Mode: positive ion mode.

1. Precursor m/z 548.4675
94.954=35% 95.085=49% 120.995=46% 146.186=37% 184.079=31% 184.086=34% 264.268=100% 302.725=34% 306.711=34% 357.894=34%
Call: Tentative composition C34H62NO4+. tR 78.6 min.

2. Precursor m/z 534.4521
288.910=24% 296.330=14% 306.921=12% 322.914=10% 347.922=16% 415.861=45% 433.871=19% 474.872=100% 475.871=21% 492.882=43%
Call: Tentative composition C33H60NO4+. This scan alone may not settle the call. tR 78.7 min.

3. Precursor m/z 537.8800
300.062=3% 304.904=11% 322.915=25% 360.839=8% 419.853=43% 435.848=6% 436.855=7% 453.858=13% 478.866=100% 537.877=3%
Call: Reads as inorganic or metal-containing ion. Estimated probability 0.80. tR 78.8 min.

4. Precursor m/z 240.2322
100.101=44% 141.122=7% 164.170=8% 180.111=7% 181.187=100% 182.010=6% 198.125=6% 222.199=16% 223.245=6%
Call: Tentative composition C15H30NO+. This scan alone may not settle the call. Some main peaks are unassigned, so the spectrum may be mixed. tR 79.2 min.

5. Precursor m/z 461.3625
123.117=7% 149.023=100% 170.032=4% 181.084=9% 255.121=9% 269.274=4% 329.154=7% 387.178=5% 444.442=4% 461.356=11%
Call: Ion C29H49O4+, likely [M+H]+ of C29H48O4; structure open. Class: Benzene and substituted derivatives. This scan alone may not settle the call. Estimated probability 0.86. tR 79.7 min.
Candidates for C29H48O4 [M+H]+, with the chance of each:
- 1-O-decyl 2-O-undecyl benzene-1,2-dicarboxylate, CCCCCCCCCCCOC(=O)c1ccccc1C(=O)OCCCCCCCCCC 0.13
- 2-henicosoxycarbonylbenzoic acid, CCCCCCCCCCCCCCCCCCCCCOC(=O)c1ccccc1C(=O)O 0.08
- none of these 0.79
Peak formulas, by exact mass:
- 123.117 = C9H15+
- 149.023 = C8H5O3+

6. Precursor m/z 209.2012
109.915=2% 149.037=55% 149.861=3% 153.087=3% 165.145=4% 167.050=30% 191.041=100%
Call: Composition C13H25N2+; not identified further. This scan alone may not settle the call. Some main peaks are unassigned, so the spectrum may be mixed. tR 79.7 min.

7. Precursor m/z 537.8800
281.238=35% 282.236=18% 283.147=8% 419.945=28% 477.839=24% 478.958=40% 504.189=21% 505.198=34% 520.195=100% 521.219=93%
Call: Reads as inorganic or metal-containing ion. This scan alone may not settle the call. Estimated probability 0.78. tR 79.9 min.

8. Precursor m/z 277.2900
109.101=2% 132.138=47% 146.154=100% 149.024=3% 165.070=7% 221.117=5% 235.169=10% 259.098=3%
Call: Unknown. tR 80.1 min.

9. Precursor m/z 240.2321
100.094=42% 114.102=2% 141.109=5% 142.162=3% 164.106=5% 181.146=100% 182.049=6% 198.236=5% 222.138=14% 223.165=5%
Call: Tentative composition C15H30NO+. tR 80.2 min.

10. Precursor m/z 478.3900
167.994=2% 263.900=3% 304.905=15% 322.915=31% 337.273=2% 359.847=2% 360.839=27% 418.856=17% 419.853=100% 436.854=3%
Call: Tentative composition C29H52NO4+. This scan alone may not settle the call. Some main peaks are unassigned, so the spectrum may be mixed. tR 80.3 min.

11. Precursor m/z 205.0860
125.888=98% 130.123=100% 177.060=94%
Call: Tentative composition C12H13O3+. tR 80.5 min.

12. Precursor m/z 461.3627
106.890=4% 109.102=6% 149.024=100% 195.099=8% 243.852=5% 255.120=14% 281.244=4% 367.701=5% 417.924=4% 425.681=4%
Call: Tentatively 1-O-decyl 2-O-(9-methyldecyl) benzene-1,2-dicarboxylate, CCCCCCCCCCOC(=O)c1ccccc1C(=O)OCCCCCCCCC(C)C or a related isomer (C29H48O4, [M+H]+). Class: Benzene and substituted derivatives. This scan alone may not settle the call. Estimated probability 0.51. tR 80.7 min.
Candidates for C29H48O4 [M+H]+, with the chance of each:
- 1-O-decyl 2-O-undecyl benzene-1,2-dicarboxylate, CCCCCCCCCCCOC(=O)c1ccccc1C(=O)OCCCCCCCCCC 0.22
- CCCCCCCCCCCCCCOC(=O)c1ccccc1C(=O)OC(C(C)C)C(C)C 0.04
- 2-O-heptan-2-yl 1-O-tetradecyl benzene-1,2-dicarboxylate, CCCCCCCCCCCCCCOC(=O)c1ccccc1C(=O)OC(C)CCCCC 0.03
- 1-O-decyl 2-O-(9-methyldecyl) benzene-1,2-dicarboxylate, CCCCCCCCCCOC(=O)c1ccccc1C(=O)OCCCCCCCCC(C)C 0.03
- none of these 0.68
Peak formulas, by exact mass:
- 109.102 = C8H13+
- 149.024 = C8H5O3+

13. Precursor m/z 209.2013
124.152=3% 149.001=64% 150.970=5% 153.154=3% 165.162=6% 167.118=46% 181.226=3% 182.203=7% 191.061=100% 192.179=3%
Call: Composition C13H25N2+; not identified further. This scan alone may not settle the call. Some main peaks are unassigned, so the spectrum may be mixed. tR 80.8 min.

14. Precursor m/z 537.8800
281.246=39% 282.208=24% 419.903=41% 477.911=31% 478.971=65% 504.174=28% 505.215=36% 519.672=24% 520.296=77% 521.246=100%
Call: Reads as inorganic or metal-containing ion. This scan alone may not settle the call. Estimated probability 0.78. tR 80.9 min.

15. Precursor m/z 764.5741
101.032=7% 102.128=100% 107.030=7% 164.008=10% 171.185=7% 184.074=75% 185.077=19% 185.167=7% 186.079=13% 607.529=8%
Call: Fragments with one fitting formula: 171.185 C10H23N2+, 102.128 C6H16N+. tR 81.0 min.

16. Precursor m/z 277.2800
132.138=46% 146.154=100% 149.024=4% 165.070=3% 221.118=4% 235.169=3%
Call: No confident match or formula. tR 81.5 min.

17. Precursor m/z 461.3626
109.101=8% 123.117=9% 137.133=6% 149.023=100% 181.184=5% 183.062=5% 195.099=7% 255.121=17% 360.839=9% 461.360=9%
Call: Ion C29H49O4+, likely [M+H]+ of C29H48O4; structure open. This scan alone may not settle the call. Estimated probability 0.72. tR 81.8 min.
Peak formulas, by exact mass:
- 109.101 = C8H13+
- 123.117 = C9H15+
- 137.133 = C10H17+
- 149.023 = C8H5O3+
- 461.360 = precursor

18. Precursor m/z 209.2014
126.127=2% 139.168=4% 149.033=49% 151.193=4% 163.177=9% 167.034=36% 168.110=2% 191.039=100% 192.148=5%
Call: Composition C13H25N2+; not identified further. This scan alone may not settle the call. Some main peaks are unassigned, so the spectrum may be mixed. tR 81.9 min.

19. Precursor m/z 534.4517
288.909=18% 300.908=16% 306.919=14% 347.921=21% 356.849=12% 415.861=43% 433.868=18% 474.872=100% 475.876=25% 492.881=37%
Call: Tentative composition C33H60NO4+. This scan alone may not settle the call. tR 81.9 min.

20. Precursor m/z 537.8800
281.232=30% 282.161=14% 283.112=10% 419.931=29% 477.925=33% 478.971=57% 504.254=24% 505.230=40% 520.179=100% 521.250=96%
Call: Reads as inorganic or metal-containing ion. This scan alone may not settle the call. Estimated probability 0.78. tR 82.0 min.

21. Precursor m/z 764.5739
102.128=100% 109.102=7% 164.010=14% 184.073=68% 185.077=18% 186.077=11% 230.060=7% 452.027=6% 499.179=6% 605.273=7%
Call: Fragments with one fitting formula: 109.102 C8H13+, 102.128 C6H16N+. tR 82.2 min.

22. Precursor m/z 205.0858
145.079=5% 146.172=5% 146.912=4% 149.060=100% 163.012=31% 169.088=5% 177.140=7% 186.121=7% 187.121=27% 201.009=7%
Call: Tentative composition C12H13O3+. Estimated probability 0.70. tR 82.7 min.
Peak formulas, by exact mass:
- 149.060 = C9H9O2+ (loss of C3H4O)

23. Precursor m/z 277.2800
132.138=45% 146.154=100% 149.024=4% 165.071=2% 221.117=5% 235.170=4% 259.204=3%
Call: Unassigned. tR 82.8 min.

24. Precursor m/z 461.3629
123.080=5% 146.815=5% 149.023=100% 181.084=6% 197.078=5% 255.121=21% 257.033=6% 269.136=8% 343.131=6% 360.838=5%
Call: Tentative composition C29H49O4+. This scan alone may not settle the call. Estimated probability 0.79. tR 82.9 min.
Peak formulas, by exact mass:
- 123.080 = C8H11O+
- 149.023 = C8H5O3+

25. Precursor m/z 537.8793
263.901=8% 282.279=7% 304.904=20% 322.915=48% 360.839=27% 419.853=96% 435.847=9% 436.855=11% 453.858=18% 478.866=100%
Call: Reads as inorganic or metal-containing ion. Estimated probability 0.80. tR 83.1 min.

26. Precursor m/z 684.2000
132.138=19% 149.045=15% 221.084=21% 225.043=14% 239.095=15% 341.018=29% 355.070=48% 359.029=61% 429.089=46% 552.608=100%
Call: Reads as siloxane background ion. Estimated probability 0.95. tR 83.7 min.

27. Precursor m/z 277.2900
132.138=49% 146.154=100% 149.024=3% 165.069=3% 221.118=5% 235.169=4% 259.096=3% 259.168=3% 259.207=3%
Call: Unassigned. tR 83.9 min.

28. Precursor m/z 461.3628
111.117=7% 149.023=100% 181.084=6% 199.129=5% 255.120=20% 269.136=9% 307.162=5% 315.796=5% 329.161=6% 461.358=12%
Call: Tentative composition C29H49O4+. This ion alone may not settle the call. Estimated probability 0.50. tR 84.0 min.
Peak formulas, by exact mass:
- 111.117 = C8H15+
- 149.023 = C8H5O3+
- 461.358 = precursor

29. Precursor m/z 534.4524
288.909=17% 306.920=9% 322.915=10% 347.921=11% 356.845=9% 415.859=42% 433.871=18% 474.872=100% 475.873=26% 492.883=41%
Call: Tentative composition C33H60NO4+. This scan alone may not settle the call. tR 84.1 min.

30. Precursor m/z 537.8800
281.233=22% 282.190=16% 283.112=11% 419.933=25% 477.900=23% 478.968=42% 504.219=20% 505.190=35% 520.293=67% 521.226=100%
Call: Reads as inorganic or metal-containing ion. This scan alone may not settle the call. Estimated probability 0.78. tR 84.2 min.

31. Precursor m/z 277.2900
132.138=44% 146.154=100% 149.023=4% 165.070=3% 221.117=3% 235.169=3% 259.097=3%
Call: Not annotated. tR 85.0 min.

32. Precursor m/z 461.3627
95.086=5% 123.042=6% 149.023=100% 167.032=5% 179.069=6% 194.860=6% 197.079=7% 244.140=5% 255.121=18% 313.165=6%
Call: Ion C29H49O4+, likely [M+H]+ of C29H48O4; structure open. Class: Benzene and substituted derivatives. This scan alone may not settle the call. Estimated probability 0.77. tR 85.1 min.
Candidates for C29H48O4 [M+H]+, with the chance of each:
- 1-O-decyl 2-O-undecyl benzene-1,2-dicarboxylate, CCCCCCCCCCCOC(=O)c1ccccc1C(=O)OCCCCCCCCCC 0.11
- 2-henicosoxycarbonylbenzoic acid, CCCCCCCCCCCCCCCCCCCCCOC(=O)c1ccccc1C(=O)O 0.10
- none of these 0.79
Peak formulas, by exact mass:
- 95.086 = C7H11+
- 149.023 = C8H5O3+
- 179.069 = C10H11O3+

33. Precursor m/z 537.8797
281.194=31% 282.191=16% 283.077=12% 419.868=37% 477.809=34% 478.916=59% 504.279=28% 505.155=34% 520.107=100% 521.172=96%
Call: Reads as inorganic or metal-containing ion. This scan alone may not settle the call. Estimated probability 0.78. tR 85.3 min.

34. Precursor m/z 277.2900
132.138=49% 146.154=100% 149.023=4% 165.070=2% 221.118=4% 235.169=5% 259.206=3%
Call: Not annotated. tR 86.1 min.

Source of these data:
Organism: Homo sapiens
Mass spectrometer: LTQ Orbitrap Velos
Method: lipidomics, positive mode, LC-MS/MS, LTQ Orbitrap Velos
Treatment: icMERS-CoV infection
Extract: MPLEx chloroform/methanol, lipid phase
Time: 36 h
Material: primary human airway epithelial cells
Study: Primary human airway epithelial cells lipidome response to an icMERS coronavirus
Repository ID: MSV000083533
